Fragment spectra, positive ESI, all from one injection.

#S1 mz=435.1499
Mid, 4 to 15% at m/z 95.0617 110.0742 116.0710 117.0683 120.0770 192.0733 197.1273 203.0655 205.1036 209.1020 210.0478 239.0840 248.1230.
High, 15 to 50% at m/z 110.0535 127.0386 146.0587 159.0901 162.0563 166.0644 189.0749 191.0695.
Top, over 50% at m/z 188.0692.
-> Fragments with one fitting formula: 116.0710 C5H10NO2+. Eluted at 3.0 min.

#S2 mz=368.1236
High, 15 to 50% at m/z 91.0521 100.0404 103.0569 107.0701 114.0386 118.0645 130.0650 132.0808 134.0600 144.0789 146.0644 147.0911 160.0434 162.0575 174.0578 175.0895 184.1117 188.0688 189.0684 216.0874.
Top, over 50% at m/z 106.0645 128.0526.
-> Fragments with one fitting formula: 147.0911 C9H11N2+, 130.0650 C9H8N+, 106.0645 C7H8N+. Possible markers: 130.0650 (indole methylene). Eluted at 2.5 min.

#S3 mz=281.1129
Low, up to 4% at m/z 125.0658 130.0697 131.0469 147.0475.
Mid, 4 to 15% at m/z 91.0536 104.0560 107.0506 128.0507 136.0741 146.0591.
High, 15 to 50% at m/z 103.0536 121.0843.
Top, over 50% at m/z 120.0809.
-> C13H17N2O5+; most likely C13H16N2O5 as [M+H]+. No structure assigned. Class: Carboxylic acids and derivatives. A better scan would help confirm this. Eluted at 2.4 min.
Structure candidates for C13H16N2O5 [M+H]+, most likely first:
  H-phe-asp-oh, NC(Cc1ccccc1)C(=O)NC(CC(=O)O)C(=O)O 39%
  Asp-Phe, NC(CC(=O)O)C(=O)NC(Cc1ccccc1)C(=O)O 7%
  something else 54%

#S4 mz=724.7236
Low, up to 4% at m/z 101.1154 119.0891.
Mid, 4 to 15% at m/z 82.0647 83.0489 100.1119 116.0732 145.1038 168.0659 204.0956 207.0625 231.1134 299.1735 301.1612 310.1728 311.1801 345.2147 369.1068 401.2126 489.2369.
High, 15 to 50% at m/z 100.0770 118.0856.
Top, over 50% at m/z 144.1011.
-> Fragments with one fitting formula: 118.0856 C5H12NO2+, 100.1119 C6H14N+, 82.0647 C5H8N+. Eluted at 3.0 min.

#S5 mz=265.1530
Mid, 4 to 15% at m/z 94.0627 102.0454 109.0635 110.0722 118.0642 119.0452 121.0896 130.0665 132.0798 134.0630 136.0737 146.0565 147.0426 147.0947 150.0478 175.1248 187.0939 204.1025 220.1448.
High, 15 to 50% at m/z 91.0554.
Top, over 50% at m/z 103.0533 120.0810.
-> C14H21N2O3+; most likely C14H20N2O3 as [M+H]+. No structure assigned. A better scan would help confirm this. Eluted at 2.8 min.

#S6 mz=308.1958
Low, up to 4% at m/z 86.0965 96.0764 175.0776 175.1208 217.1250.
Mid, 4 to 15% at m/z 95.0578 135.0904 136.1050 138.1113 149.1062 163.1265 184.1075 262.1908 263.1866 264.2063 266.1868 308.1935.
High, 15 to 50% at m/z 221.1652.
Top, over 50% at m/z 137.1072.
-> C16H26N3O3+; most likely C16H25N3O3 as [M+H]+. No structure assigned. A better scan would help confirm this. Eluted at 2.6 min.

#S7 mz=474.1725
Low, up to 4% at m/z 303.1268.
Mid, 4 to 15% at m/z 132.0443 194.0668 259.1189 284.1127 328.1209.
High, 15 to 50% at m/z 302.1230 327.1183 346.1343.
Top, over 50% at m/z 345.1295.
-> Likely Folinic acid, Nc1nc(=O)c2c([nH]1)NCC(CNc1ccc(C(=O)NC(CCC(=O)O)C(=O)O)cc1)N2C=O (C20H23N7O7, [M+H]+). Class: Carboxylic acids and derivatives. Eluted at 2.6 min.
Structure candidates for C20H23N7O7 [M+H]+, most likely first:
  Folinic acid, Nc1nc(=O)c2c([nH]1)NCC(CNc1ccc(C(=O)NC(CCC(=O)O)C(=O)O)cc1)N2C=O 75%
  CN1C(=O)c2nc(N)nc(=O)n2CC1CNc1ccc(C(=O)NC(CCC(=O)O)C(=O)O)cc1 5%
  10-Formyltetrahydrofolate, Nc1nc2c(c(=O)[nH]1)NC(CN(C=O)c1ccc(C(=O)NC(CCC(=O)O)C(=O)O)cc1)CN2 3%
  something else 17%

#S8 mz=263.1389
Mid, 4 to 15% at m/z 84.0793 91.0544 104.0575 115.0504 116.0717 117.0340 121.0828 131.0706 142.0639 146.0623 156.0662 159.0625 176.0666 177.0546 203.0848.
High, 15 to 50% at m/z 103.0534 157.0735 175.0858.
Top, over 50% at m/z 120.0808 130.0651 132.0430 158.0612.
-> C14H19N2O3+; most likely C14H18N2O3 as [M+H]+. No structure assigned. Eluted at 2.9 min.

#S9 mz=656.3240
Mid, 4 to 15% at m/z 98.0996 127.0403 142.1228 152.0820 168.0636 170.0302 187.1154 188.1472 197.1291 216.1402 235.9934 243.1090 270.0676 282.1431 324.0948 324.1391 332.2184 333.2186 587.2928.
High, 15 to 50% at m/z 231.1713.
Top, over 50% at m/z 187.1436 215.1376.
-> Fragments with one fitting formula: 142.1228 C8H16NO+. Eluted at 2.6 min.

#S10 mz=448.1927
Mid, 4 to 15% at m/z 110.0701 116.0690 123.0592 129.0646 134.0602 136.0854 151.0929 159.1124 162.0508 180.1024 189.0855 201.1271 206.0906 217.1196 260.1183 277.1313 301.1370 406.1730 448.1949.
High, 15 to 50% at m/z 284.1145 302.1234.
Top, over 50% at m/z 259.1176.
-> Tentatively NC1=NC2NCC(CNc3ccc(C(=O)NC(CCC(=O)O)C(=O)O)cc3)NC2C(=O)N1 (C19H25N7O6, [M+H]+). Class: Carboxylic acids and derivatives. A better scan would help confirm this. Eluted at 2.9 min.
Structure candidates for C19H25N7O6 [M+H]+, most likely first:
  NC1=NC2NCC(CNc3ccc(C(=O)NC(CCC(=O)O)C(=O)O)cc3)NC2C(=O)N1 53%
  something else 47%

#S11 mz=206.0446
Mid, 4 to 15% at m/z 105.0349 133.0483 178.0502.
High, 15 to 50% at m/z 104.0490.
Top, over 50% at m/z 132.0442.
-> Composition C10H8NO4+; not identified further. A better scan would help confirm this. Eluted at 2.6 min.
Structure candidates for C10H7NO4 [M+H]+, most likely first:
  xanthurenic acid, O=C(O)c1cc(O)c2cccc(O)c2n1 9%
  8-hydroxy-1-oxidoquinolin-1-ium-2-carboxylic acid, O=C(O)c1ccc2cccc(O)c2[n+]1[O-] 3%
  something else 88%

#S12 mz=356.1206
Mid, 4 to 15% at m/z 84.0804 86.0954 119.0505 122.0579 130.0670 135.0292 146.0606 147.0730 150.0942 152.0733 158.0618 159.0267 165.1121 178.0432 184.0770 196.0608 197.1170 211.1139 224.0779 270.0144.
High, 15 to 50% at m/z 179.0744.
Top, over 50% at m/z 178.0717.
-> Tentatively CC(Nc1nc(O)c2ncn(C3OC(CO)C(O)C3O)c2n1)C(=O)O (C13H17N5O7, [M+H]+). A better scan would help confirm this. Eluted at 2.5 min.
Structure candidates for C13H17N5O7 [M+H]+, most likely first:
  CC(Nc1nc(O)c2ncn(C3OC(CO)C(O)C3O)c2n1)C(=O)O 60%
  something else 40%

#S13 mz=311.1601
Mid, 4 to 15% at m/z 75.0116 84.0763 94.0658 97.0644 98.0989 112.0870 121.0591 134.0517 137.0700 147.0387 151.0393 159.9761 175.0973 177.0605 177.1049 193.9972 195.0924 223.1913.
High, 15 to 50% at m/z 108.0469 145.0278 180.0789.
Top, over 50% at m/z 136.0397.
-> Best ion formula, uncertain: C15H23N2O5+. Eluted at 3.2 min.

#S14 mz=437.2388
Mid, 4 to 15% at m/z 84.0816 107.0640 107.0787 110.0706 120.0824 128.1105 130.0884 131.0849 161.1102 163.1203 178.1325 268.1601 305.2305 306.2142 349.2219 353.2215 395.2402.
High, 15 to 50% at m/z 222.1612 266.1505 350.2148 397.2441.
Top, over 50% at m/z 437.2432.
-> Fragments with one fitting formula: 131.0849 C10H11+, 110.0706 C5H8N3+. Possible markers: 110.0706 (histidine immonium). Eluted at 2.8 min.

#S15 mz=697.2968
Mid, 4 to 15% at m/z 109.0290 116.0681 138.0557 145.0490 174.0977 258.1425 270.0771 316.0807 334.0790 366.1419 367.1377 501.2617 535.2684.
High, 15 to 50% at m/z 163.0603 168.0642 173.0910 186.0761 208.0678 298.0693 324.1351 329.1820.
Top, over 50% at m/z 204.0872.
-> Fragments with one fitting formula: 173.0910 C7H13N2O3+, 109.0290 C6H5O2+. Eluted at 2.6 min.

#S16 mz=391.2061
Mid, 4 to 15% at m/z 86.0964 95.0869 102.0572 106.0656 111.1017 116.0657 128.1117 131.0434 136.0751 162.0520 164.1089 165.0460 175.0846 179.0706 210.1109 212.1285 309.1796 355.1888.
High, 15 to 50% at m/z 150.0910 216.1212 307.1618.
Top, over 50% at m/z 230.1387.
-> Fragments with one fitting formula: 106.0656 C7H8N+, 86.0964 C5H12N+. Eluted at 2.7 min.

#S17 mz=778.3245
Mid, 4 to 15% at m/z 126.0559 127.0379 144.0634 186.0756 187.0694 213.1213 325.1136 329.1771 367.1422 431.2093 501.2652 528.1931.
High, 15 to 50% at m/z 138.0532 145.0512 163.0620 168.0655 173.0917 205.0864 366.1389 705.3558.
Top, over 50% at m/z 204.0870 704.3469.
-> Fragments with one fitting formula: 173.0917 C7H13N2O3+, 168.0655 C8H10NO3+. Eluted at 2.5 min.

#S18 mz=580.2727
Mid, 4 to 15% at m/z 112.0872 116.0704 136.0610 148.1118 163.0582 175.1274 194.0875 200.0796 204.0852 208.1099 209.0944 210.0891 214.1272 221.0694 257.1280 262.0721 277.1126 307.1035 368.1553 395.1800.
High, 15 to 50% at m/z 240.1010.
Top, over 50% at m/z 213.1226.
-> Fragments with one fitting formula: 148.1118 C10H14N+, 116.0704 C5H10NO2+. Eluted at 2.6 min.

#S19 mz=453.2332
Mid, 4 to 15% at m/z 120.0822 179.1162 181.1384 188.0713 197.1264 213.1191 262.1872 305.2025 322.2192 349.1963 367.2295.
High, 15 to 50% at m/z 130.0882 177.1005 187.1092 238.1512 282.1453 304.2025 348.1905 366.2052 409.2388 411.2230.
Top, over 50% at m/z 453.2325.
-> Best ion formula, uncertain: C21H33N4O7+. A better scan would help confirm this. Eluted at 2.9 min.

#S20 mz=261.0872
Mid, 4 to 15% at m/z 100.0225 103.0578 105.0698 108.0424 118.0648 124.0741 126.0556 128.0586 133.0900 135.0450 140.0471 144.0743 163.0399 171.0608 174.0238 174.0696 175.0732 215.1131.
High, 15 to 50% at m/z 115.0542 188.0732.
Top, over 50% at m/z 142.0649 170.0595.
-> C13H13N2O4+; most likely C13H12N2O4 as [M+H]+. No structure assigned. A better scan would help confirm this. Eluted at 2.9 min.
Structure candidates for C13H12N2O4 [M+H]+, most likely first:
  O=C(O)C1Cc2c([nH]c3ccccc23)C(C(=O)O)N1 15%
  ethyl 3-(1H-indol-3-yl)-2-nitroprop-2-enoate, CCOC(=O)C(=Cc1c[nH]c2ccccc12)[N+](=O)[O-] 3%
  something else 82%

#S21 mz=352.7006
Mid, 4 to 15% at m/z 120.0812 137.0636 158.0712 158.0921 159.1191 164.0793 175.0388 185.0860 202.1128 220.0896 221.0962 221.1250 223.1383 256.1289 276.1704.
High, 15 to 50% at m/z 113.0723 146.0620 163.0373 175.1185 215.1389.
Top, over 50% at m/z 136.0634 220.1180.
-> Fragments with one fitting formula: 120.0812 C8H10N+. Eluted at 2.9 min.

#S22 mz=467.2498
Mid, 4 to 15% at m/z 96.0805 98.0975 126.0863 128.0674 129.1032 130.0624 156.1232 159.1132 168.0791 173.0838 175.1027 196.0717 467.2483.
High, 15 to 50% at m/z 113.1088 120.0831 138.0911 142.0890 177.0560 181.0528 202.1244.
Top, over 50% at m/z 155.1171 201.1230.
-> Best ion formula, uncertain: C22H35N4O7+. Eluted at 3.0 min.

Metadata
Source: Mus musculus
MS platform: maXis
Preparation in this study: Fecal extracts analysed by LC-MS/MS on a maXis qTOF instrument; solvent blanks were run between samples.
Sample metadata: material: feces; method: maXis qTOF, LC-MS/MS; time: 48 hours; treatment: antibiotics (ampicillin, vancomycin, neomycin, metronidazole) and bile acid gavage
Project: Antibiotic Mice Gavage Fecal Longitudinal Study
Keywords: Bile Acids, Gavage Mice, Fecal Longitudinal
